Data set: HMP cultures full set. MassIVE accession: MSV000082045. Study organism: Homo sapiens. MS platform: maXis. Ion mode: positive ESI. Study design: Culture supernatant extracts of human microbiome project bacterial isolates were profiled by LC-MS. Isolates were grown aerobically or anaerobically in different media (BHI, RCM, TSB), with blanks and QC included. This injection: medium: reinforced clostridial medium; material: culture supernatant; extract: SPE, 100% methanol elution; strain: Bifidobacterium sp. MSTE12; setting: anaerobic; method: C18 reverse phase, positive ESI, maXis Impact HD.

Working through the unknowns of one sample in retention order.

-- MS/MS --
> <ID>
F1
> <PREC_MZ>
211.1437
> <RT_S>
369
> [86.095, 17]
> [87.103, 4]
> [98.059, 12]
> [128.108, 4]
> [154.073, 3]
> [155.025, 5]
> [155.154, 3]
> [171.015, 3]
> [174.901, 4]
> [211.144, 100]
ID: Ion C11H19N2O2+, likely [M+H]+ of C11H18N2O2; structure open. Confidence 0.86.
Peak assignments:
m/z 86.095 C5H12N+
m/z 98.059 C5H8NO+
m/z 154.073 C7H10N2O2+•
m/z 155.154 C9H19N2+ (C2O2 lost)
m/z 211.144 precursor
Ranked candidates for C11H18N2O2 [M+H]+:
0.08 CCCCC1NC(=O)C2CCCN2C1=O
0.06 Cyclo(proline-leucine), CC(C)CC1NC(=O)C2CCCN2C1=O
0.86 something else

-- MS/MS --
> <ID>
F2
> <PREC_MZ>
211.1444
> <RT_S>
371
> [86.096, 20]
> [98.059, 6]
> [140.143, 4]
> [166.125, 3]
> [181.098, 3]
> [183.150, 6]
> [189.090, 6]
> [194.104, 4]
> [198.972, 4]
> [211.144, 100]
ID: Ion C11H19N2O2+, likely [M+H]+ of C11H18N2O2; structure open.

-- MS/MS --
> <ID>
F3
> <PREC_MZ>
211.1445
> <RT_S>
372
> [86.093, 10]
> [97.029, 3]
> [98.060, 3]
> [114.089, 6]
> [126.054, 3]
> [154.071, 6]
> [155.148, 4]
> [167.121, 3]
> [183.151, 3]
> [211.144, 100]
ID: Tentative composition C11H19N2O2+.

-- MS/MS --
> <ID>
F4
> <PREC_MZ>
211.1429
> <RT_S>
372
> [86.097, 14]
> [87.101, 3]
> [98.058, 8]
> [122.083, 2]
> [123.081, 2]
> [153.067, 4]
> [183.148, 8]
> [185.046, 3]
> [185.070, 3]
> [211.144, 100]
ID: Tentatively Cyclo(proline-leucine), CC(C)CC1NC(=O)C2CCCN2C1=O or a related isomer (C11H18N2O2, [M+H]+). Class: Carboxylic acids and derivatives. Confidence 0.63.
Peak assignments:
m/z 86.097 C5H12N+
m/z 122.083 C7H10N2+•
m/z 123.081 C8H11O+ (C3H8N2O lost)
m/z 183.148 C10H19N2O+ (CO lost)
m/z 211.144 precursor
Ranked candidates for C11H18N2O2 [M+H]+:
0.43 Cyclo(proline-leucine), CC(C)CC1NC(=O)C2CCCN2C1=O
0.11 CCCCC1NC(=O)C2CCCN2C1=O
0.46 something else

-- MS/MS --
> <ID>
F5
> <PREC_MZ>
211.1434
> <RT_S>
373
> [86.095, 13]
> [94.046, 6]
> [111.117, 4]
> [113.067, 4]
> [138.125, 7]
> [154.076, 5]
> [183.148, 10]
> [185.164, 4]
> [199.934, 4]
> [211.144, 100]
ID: Ion formula C11H19N2O2+; adduct and structure open.

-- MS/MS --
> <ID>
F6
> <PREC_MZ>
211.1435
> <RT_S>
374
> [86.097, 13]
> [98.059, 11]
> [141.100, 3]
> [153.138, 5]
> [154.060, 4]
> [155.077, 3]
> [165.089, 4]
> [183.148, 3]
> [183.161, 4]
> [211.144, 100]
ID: Ion C11H19N2O2+, likely [M+H]+ of C11H18N2O2; structure open. Class: Carboxylic acids and derivatives. Confidence 0.87.
Peak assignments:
m/z 86.097 C5H12N+
m/z 98.059 C5H8NO+
m/z 153.138 C9H17N2+ (C2H2O2 lost)
m/z 165.089 C10H13O2+ (CH6N2 lost)
m/z 183.148 C10H19N2O+ (CO lost)
m/z 211.144 precursor

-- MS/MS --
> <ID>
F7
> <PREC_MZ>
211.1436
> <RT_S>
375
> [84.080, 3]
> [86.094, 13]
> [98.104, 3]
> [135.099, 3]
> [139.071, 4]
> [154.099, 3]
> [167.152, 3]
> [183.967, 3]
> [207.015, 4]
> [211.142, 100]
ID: Ion formula C11H19N2O2+; adduct and structure open. This scan alone may not settle the call.

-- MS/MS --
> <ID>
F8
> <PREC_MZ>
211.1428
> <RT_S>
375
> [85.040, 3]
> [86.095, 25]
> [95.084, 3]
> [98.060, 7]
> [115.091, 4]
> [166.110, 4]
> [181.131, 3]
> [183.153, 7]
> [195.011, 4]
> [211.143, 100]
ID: Ion formula C11H19N2O2+; adduct and structure open. This scan alone may not settle the call.

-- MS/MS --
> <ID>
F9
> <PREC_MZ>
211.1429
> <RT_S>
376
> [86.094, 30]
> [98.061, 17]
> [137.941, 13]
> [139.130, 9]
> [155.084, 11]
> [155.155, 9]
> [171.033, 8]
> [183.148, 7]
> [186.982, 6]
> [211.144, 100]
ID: Tentative composition C11H19N2O2+.

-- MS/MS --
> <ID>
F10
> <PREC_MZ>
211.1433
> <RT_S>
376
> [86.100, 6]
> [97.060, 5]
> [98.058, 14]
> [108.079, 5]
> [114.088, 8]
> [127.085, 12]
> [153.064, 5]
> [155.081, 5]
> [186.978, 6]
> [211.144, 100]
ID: Ion formula C11H19N2O2+; adduct and structure open.

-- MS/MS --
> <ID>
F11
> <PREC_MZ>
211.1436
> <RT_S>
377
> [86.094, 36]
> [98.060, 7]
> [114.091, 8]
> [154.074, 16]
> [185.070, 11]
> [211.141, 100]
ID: Ion C11H19N2O2+, likely [M+H]+ of C11H18N2O2; structure open.

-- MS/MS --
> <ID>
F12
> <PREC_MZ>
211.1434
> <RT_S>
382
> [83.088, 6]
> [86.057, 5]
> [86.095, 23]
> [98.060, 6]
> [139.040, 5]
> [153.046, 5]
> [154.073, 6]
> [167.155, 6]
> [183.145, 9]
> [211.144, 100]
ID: Ion C11H19N2O2+, likely [M+H]+ of C11H18N2O2; structure open.

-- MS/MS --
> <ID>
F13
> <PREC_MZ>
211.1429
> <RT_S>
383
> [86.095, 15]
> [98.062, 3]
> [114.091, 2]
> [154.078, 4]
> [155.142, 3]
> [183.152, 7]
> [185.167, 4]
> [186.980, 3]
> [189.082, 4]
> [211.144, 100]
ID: Tentatively Cyclo(proline-leucine), CC(C)CC1NC(=O)C2CCCN2C1=O or a related isomer (C11H18N2O2, [M+H]+).

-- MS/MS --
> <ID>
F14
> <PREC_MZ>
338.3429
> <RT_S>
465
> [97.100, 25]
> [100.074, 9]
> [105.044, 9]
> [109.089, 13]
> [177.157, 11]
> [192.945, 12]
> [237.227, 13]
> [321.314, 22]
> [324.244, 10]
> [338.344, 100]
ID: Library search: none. Formula: undetermined. Mass differences fit NH3 to 321.314. Small ions: 97.100 C7H13+.

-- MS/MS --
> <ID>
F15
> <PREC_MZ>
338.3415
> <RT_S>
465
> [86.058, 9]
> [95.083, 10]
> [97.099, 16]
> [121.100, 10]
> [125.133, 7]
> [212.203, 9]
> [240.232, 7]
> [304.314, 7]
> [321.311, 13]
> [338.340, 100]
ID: Ion formula C22H44NO+; adduct and structure open.

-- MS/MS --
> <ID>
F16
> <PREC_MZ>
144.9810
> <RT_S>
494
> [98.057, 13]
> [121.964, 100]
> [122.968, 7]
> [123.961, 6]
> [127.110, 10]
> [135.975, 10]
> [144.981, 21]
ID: Reads as inorganic or metal-containing ion. Confidence 0.80.

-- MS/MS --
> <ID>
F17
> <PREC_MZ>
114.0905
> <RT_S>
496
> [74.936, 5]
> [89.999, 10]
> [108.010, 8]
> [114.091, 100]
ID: Tentative composition C6H12NO+.

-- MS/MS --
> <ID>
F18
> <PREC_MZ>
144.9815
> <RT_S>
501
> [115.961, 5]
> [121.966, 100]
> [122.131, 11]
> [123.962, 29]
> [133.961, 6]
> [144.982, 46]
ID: Ion formula C2H7ClO3P+; adduct and structure open. Much of the strong signal is not assigned to this ion.

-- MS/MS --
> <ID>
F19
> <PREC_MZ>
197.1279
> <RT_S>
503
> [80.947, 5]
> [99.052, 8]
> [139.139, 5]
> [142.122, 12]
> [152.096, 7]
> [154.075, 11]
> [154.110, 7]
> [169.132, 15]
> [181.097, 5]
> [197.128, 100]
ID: Tentative composition C10H17N2O2+. Confidence 0.70.
Peak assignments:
m/z 142.122 C8H16NO+ (C2HNO lost)
m/z 169.132 C9H17N2O+ (CO lost)
m/z 181.097 C9H13N2O2+ (CH4 lost)
m/z 197.128 precursor

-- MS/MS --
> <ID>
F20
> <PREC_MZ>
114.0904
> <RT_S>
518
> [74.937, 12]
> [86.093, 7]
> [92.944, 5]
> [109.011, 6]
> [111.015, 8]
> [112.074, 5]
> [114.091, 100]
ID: Ion formula C6H12NO+; adduct and structure open. This scan alone may not settle the call.

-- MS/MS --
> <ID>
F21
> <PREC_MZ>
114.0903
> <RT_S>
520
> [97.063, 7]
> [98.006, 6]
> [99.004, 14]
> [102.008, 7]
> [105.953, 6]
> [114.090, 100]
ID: Ion formula C6H12NO+; adduct and structure open. This scan alone may not settle the call.

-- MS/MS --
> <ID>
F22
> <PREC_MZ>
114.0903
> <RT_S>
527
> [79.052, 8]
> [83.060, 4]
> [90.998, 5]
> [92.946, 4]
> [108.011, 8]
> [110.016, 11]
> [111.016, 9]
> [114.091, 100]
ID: Tentative composition C6H12NO+. This scan alone may not settle the call.

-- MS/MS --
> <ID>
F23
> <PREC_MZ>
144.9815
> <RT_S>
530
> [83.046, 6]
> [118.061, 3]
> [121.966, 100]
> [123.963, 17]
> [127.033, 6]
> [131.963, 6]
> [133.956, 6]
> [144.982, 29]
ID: Reads as inorganic or metal-containing ion. Confidence 0.80.

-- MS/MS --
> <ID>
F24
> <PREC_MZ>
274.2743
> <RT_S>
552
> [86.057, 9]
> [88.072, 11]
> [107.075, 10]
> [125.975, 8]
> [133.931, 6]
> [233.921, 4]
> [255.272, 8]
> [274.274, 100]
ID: Tentative composition C16H36NO2+.

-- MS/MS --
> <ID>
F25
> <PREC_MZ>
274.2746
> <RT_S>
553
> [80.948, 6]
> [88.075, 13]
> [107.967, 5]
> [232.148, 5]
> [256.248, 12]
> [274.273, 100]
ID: Ion formula C16H36NO2+; adduct and structure open.

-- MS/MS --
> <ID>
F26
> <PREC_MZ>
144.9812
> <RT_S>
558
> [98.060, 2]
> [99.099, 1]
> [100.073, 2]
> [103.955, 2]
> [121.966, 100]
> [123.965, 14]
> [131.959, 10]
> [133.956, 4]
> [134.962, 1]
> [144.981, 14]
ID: Reads as inorganic or metal-containing ion. Confidence 0.80.

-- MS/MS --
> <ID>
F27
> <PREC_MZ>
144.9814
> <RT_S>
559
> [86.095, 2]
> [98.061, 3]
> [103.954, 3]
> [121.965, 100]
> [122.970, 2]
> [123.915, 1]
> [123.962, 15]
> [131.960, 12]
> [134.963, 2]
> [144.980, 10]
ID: Reads as inorganic or metal-containing ion. Confidence 0.80.

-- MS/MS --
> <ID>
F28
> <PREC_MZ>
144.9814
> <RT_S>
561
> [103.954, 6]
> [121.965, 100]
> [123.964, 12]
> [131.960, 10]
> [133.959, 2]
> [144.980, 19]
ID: Reads as inorganic or metal-containing ion. Confidence 0.80.

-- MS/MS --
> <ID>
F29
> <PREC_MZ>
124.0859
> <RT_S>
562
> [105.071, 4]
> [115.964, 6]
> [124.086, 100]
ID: Ion formula C6H10N3+; adduct and structure open. This scan alone may not settle the call.

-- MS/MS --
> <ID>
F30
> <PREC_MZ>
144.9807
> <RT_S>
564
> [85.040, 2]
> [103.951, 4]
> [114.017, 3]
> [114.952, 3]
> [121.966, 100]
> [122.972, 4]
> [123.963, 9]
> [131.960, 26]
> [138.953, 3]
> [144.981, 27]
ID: Reads as inorganic or metal-containing ion. Confidence 0.80.
